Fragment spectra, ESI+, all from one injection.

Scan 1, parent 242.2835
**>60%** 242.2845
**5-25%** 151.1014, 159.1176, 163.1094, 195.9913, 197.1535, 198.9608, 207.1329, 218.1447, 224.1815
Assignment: Ion formula probably C16H36N+. RT = 372 s

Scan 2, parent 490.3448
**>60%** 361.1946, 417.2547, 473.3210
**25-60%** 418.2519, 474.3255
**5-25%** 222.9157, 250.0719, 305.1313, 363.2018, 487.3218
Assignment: Ranked ion formulas (unconfirmed): C28H48N3O2S+, score 0.13. RT = 524 s

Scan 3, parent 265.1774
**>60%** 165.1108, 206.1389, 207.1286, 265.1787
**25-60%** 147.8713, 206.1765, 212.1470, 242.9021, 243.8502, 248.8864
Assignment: Ion formula probably C12H21N6O+. Another ion of the same compound would help confirm this. Much of the strong signal is not assigned to this ion. RT = 597 s

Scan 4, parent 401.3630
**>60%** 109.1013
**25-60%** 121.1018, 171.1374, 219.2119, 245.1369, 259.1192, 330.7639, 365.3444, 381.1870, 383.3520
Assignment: Ion formula probably C24H49O4+. Much of the strong signal is not assigned to this ion. RT = 490 s

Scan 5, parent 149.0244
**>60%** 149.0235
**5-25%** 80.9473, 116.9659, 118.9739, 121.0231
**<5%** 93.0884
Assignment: Ion formula probably C8H5O3+. May be an in-source fragment. RT = 392 s

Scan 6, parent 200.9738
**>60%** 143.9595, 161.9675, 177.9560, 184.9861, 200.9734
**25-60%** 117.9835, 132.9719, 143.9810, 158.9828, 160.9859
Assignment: No confident match or formula. RT = 598 s

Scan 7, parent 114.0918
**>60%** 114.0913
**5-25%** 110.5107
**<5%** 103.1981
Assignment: Ion formula probably C6H12NO+. Another ion of the same compound would help confirm this. RT = 546 s

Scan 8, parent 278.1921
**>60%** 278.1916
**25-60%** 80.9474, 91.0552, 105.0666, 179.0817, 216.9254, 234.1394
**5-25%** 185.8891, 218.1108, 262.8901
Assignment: Ion formula probably C20H24N+. A better scan would help confirm this. RT = 531 s

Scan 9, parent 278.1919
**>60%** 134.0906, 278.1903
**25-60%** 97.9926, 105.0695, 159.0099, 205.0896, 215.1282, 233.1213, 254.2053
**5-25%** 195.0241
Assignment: Ion formula probably C20H24N+. A better scan would help confirm this. RT = 380 s

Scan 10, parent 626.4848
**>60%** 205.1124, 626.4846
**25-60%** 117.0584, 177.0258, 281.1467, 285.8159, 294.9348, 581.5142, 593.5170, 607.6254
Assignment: No annotation. RT = 496 s

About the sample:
Source given for the study: Homo sapiens
Mass spectrometer: maXis
Preparation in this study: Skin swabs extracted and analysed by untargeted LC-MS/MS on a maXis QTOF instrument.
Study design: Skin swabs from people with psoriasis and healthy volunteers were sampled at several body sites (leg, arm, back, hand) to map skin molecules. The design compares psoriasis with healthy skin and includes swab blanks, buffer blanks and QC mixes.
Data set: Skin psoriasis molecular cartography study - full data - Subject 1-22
Tags: Skin, Psoriasis
Accession: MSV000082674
